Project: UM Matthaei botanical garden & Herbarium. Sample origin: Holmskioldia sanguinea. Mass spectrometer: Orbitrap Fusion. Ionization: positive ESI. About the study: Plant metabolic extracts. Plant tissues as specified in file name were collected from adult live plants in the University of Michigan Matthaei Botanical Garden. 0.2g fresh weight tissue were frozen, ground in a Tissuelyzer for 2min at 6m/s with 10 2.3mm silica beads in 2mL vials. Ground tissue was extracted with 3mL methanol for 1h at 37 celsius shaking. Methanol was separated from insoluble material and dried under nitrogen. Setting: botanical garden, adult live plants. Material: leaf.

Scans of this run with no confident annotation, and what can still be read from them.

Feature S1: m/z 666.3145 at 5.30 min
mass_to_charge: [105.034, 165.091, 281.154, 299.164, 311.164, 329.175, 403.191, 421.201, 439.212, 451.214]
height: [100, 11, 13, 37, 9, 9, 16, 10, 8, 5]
ion: ["C7H5O+", "C10H13O2+", "C19H21O2+", "C19H23O3+", "C20H23O3+", "C20H25O4+", null, null, "C26H31O6+", null]
Interpretation: Ion C33H48NO13+, likely [M+NH4]+ of C33H44O13; structure open. A better scan would help confirm this.

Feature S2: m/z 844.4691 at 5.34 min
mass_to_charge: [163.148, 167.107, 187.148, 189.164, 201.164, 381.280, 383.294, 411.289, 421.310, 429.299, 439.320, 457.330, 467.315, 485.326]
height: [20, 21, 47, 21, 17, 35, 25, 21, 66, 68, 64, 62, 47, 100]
ion: ["C12H19+", "C10H15O2+", "C14H19+", "C14H21+", "C15H21+", "C26H37O2+", "C26H39O2+", null, "C29H41O2+", null, null, null, null, "C30H45O5+"]
Interpretation: Likely 3-Glu-28-Glu Medicagenic acid (NMR), CC1(C)CCC2(C(=O)OC3OC(CO)C(O)C(O)C3O)CCC3(C)C(=CCC4C5(C)CC(O)C(OC6OC(CO)C(O)C(O)C6O)C(C)(C(=O)O)C5CCC43C)C2C1 or a close isomer (C42H66O16, [M+NH4]+).

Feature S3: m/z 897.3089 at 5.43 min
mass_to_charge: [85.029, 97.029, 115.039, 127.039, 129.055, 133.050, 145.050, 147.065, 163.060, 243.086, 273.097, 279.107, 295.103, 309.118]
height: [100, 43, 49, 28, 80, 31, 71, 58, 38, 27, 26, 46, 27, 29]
ion: ["C4H5O2+", "C5H5O2+", "C5H7O3+", "C6H7O3+", "C6H9O3+", "C5H9O4+", "C6H9O4+", "C6H11O4+", "C6H11O5+", "C11H15O6+", "C12H17O7+", "C11H19O8+", "C11H19O9+", "C12H21O9+"]
Interpretation: Tentative composition C34H57O27+.

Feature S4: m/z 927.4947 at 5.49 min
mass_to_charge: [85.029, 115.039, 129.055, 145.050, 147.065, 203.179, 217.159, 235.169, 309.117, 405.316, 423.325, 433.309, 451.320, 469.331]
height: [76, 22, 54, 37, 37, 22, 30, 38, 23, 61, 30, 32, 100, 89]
ion: ["C4H5O2+", "C5H7O3+", "C6H9O3+", "C6H9O4+", "C6H11O4+", "C15H23+", "C15H21O+", "C15H23O2+", null, "C29H41O+", "C29H43O2+", null, "C30H43O3+", "C30H45O4+"]
Interpretation: Tentative composition C47H75O18+.

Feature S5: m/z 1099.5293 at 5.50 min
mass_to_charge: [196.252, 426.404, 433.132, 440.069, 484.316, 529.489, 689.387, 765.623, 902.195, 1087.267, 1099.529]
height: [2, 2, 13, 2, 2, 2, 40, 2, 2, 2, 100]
ion: [null, null, "C16H26NaO12+", null, null, null, "C36H58NaO11+", null, null, null, "precursor"]
Interpretation: Tentative composition C52H84NaO23+.
Candidates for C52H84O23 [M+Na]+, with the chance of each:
- CC1OC(OC2C(OC(=O)C34CCC(C)(C)CC3C3=CCC5C6(C)CC(O)C(OC7OC(CO)C(O)C(O)C7O)C(C)(CO)C6CCC5(C)C3(C)CC4O)OCC(O)C2O)C(O)C(O)C1OC1OCC(O)C(O)C1O, p=42%
- none of these, p=58%

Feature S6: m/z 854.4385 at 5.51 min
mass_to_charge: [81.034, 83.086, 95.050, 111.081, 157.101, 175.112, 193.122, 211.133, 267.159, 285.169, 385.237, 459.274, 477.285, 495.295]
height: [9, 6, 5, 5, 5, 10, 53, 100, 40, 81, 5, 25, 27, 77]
ion: ["C5H5O+", "C6H11+", "C6H7O+", "C7H11O+", "C12H13+", "C12H15O+", "C12H17O2+", "C12H19O3+", "C15H23O4+", "C15H25O5+", "C24H33O4+", "C27H39O6+", "C27H41O7+", "C27H43O8+"]
Interpretation: Tentative composition C39H68NO19+.

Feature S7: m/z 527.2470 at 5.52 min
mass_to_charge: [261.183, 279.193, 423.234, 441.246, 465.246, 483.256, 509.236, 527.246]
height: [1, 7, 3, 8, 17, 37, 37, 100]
ion: ["C15H26NaO2+", "C15H28NaO3+", null, "C21H38NaO8+ loss of C3H2O3", "C23H38NaO8+ loss of CH2O3", "C23H40NaO9+ loss of CO2", "C24H38NaO10+ loss of H2O", "precursor"]
Interpretation: Ion C24H40NaO11+, likely [M+Na]+ of C24H40O11; structure open.

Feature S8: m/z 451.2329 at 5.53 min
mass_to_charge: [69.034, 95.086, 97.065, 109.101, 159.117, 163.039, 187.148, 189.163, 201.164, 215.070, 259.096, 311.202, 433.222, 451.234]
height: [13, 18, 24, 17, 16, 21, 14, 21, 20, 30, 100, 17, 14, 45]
ion: ["C4H5O+", "C7H11+", "C6H9O+", "C8H13+", "C12H15+", "C9H7O3+", "C14H19+", "C14H21+", "C15H21+", "C13H11O3+", "C15H15O4+", "C21H27O2+", "C24H33O7+ loss of H2O", "precursor"]
Interpretation: Tentative composition C24H35O8+. A better scan would help confirm this.

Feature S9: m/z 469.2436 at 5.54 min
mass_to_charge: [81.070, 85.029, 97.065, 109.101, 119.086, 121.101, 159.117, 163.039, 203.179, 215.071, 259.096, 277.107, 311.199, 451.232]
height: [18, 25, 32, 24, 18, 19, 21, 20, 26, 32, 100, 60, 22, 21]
ion: ["C6H9+", "C4H5O2+", "C6H9O+", "C8H13+", "C9H11+", "C9H13+", "C12H15+", "C9H7O3+", "C15H23+", "C13H11O3+", null, "C15H17O5+", null, "C24H35O8+ loss of H2O"]
Interpretation: Tentative composition C24H37O9+. A better scan would help confirm this.

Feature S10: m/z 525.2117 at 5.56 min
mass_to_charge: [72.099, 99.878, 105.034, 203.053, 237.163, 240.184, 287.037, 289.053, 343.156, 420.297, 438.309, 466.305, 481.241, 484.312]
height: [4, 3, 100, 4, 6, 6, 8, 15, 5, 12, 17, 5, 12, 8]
ion: [null, null, "C7H5O+", null, null, null, null, null, "C20H23O5+", null, null, null, null, null]
Interpretation: Composition C29H33O9+; not identified further. A better scan would help confirm this.

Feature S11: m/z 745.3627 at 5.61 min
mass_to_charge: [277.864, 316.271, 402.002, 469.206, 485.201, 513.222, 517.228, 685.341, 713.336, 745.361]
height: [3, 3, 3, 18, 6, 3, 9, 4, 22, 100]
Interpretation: Mass differences fit CH4O to 713.336, C2H4O2 to 685.341.

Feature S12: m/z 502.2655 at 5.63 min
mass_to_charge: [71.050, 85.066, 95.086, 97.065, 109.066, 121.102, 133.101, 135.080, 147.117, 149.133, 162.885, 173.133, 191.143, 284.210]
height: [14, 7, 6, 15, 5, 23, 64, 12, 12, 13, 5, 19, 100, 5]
ion: ["C4H7O+", "C5H9O+", "C7H11+", "C6H9O+", "C7H9O+", "C9H13+", "C10H13+", "C9H11O+", "C11H15+", "C11H17+", null, "C13H17+", "C13H19O+", null]
Interpretation: Ion C24H40NO10+, likely [M+NH4]+ of C24H36O10; structure open.

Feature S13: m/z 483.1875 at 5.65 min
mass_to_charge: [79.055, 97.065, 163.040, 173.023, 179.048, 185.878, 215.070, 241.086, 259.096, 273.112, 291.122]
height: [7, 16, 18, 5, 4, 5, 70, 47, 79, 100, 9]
ion: ["C6H7+", "C6H9O+", "C9H7O3+", null, null, null, "C13H11O3+", "C15H13O3+", "C15H15O4+", "C16H17O4+", null]
Interpretation: Ion C23H31O11+, likely [M+H]+ of C23H30O11; structure open.

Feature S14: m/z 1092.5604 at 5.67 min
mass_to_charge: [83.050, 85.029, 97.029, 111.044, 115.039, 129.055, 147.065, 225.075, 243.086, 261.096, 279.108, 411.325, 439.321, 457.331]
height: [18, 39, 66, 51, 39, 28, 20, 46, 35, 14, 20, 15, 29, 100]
ion: ["C5H7O+", "C4H5O2+", "C5H5O2+", "C6H7O2+", "C5H7O3+", "C6H9O3+", "C6H11O4+", "C11H13O5+", "C11H15O6+", "C11H17O7+", "C11H19O8+", "C28H43O2+", "C29H43O3+", "C29H45O4+"]
Interpretation: Likely 3-Glu-28-Xyl(1-4)Rha(1-2)Ara Medicagenic acid (NMR), CC1OC(OC2C(OC(=O)C34CCC(C)(C)CC3C3=CCC5C6(C)CC(O)C(OC7OC(CO)C(O)C(O)C7O)C(C)(C(=O)O)C6CCC5(C)C3(C)CC4)OCC(O)C2O)C(O)C(O)C1OC1OCC(O)C(O)C1O or a close isomer (C52H82O23, [M+NH4]+).
Candidates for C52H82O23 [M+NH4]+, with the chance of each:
- 3-Glu-28-Xyl(1-4)Rha(1-2)Ara Medicagenic acid (NMR), CC1OC(OC2C(OC(=O)C34CCC(C)(C)CC3C3=CCC5C6(C)CC(O)C(OC7OC(CO)C(O)C(O)C7O)C(C)(C(=O)O)C6CCC5(C)C3(C)CC4)OCC(O)C2O)C(O)C(O)C1OC1OCC(O)C(O)C1O, p=24%
- none of these, p=76%

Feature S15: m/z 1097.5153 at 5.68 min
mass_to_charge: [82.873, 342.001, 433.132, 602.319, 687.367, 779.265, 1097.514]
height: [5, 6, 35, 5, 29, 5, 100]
ion: [null, null, "C16H26NaO12+", null, null, "C33H47O21+", "precursor"]
Interpretation: Tentatively 3-Glu-28-Xyl(1-4)Rha(1-2)Ara Medicagenic acid (NMR), CC1OC(OC2C(OC(=O)C34CCC(C)(C)CC3C3=CCC5C6(C)CC(O)C(OC7OC(CO)C(O)C(O)C7O)C(C)(C(=O)O)C6CCC5(C)C3(C)CC4)OCC(O)C2O)C(O)C(O)C1OC1OCC(O)C(O)C1O or a related isomer (C52H82O23, [M+Na]+). Likely class: Prenol lipids.
Candidates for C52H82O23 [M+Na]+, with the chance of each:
- 3-Glu-28-Xyl(1-4)Rha(1-2)Ara Medicagenic acid (NMR), CC1OC(OC2C(OC(=O)C34CCC(C)(C)CC3C3=CCC5C6(C)CC(O)C(OC7OC(CO)C(O)C(O)C7O)C(C)(C(=O)O)C6CCC5(C)C3(C)CC4)OCC(O)C2O)C(O)C(O)C1OC1OCC(O)C(O)C1O, p=57%
- none of these, p=43%
